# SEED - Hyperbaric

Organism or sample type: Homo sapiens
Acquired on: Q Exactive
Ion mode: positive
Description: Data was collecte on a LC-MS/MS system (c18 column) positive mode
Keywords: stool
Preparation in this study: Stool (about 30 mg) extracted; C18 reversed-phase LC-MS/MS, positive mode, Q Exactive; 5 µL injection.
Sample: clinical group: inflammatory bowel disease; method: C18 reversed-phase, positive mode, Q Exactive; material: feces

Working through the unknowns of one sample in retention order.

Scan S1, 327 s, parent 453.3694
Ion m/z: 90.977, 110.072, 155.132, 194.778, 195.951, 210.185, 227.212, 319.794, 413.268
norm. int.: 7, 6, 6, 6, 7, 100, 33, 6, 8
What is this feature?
Low-mass fragments fit 110.072 C5H8N3+. Formula candidates: C26H49N2O4+ 0.12.

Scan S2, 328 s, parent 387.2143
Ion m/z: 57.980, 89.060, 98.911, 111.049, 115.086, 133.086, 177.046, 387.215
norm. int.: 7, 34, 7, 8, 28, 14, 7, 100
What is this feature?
Low-mass fragments fit 133.086 C6H13O3+, 115.086 C5H11N2O+, 89.060 C4H9O2+.

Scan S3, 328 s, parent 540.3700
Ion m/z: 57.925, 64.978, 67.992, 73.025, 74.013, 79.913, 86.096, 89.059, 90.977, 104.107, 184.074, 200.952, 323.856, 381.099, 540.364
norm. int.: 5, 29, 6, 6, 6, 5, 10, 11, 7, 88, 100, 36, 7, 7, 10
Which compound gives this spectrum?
Low-mass fragments fit 104.107 C5H14NO+, 89.059 C4H9O2+, 86.096 C5H12N+.

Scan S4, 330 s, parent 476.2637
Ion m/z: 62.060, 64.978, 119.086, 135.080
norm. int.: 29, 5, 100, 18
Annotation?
Formula candidates: C26H38NO7+ 0.67. If C26H38NO7+: main product ions: 135.080 C9H11O+, 119.086 C9H11+.

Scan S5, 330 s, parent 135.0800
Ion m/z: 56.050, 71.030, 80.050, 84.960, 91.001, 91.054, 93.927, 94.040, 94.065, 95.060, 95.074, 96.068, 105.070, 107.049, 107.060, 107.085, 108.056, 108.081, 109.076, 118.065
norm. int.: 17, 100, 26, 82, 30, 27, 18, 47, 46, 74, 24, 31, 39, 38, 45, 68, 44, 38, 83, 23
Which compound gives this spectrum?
Mass differences fit CO to 107.085, C2H4 to 107.049, CH2O to 105.070. Composition C9H11O+; not identified further. A better scan would help confirm this.

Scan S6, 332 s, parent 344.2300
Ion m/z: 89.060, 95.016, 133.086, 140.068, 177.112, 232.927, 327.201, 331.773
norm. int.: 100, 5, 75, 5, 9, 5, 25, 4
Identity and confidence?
Low-mass fragments fit 133.086 C6H13O3+, 89.060 C4H9O2+.

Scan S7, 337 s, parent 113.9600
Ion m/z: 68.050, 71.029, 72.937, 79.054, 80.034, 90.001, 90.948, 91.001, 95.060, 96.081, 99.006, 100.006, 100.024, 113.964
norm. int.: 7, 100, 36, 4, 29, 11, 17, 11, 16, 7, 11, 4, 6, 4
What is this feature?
Not annotated.

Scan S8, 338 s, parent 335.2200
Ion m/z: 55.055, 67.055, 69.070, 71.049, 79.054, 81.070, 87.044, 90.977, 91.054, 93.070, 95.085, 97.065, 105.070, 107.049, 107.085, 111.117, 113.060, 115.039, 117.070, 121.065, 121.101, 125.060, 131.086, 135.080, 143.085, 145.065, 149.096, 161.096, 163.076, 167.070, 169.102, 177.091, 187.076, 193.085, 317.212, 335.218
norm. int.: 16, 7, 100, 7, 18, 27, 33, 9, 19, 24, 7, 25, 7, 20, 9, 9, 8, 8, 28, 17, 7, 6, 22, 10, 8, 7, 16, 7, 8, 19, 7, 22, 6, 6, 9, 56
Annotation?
Low-mass fragments fit 131.086 C10H11+, 117.070 C9H9+, 107.049 C7H7O+, 97.065 C6H9O+, 93.070 C7H9+, 87.044 C4H7O2+, 81.070 C6H9+, 69.070 C5H9+.

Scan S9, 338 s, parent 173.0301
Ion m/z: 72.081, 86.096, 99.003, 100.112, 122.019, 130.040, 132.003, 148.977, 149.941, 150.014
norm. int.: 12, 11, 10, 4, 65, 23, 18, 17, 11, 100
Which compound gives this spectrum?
No confident match or formula.

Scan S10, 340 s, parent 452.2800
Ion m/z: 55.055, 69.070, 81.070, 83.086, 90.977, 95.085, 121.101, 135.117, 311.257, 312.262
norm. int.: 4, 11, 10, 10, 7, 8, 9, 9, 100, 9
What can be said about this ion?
Formula candidates: C28H38NO4+ 0.65. If C28H38NO4+: fragments: 83.086 C6H11+, 81.070 C6H9+, 69.070 C5H9+.

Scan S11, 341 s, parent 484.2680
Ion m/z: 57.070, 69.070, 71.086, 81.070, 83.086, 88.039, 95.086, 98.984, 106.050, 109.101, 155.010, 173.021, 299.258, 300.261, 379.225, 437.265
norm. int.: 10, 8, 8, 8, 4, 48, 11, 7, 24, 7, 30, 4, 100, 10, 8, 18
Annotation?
Main product ions: 299.258 C18H35O3+, 155.010 C3H8O5P+, 88.039 C3H6NO2+. Tentatively the lipid LPS 15:0 (C21H42NO9P, [M+H]+).

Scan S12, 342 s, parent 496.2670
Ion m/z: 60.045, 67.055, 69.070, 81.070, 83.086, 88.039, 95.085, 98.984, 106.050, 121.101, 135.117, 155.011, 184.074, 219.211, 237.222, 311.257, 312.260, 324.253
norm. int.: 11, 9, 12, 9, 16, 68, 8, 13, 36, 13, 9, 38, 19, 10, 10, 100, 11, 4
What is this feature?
Peaks explained: 311.257 C19H35O3+, 155.011 C3H8O5P+, 88.039 C3H6NO2+. Tentatively the lipid LPS 16:1 (C22H42NO9P, [M+H]+).

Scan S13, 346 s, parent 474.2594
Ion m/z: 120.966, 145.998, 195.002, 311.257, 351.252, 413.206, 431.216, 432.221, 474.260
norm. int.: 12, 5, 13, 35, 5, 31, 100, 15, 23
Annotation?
Fragment formulas: 431.216 C19H37NaO7P+, 311.257 C19H35O3+. Tentatively the lipid LPE 16:1 (C21H42NO7P, [M+Na]+).

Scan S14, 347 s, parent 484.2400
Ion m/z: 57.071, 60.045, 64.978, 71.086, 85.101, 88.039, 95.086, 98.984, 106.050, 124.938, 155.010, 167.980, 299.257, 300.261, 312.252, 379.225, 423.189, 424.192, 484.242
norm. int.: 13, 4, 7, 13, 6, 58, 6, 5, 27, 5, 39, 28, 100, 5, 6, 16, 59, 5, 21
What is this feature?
Low-mass fragments fit 106.050 C3H8NO3+, 95.086 C7H11+, 88.039 C3H6NO2+, 85.101 C6H13+, 71.086 C5H11+.

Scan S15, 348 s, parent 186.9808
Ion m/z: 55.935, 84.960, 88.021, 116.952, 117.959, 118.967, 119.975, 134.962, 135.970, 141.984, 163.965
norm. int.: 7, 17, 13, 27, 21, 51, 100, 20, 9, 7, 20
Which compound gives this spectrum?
Likely inorganic or metal-containing ion.
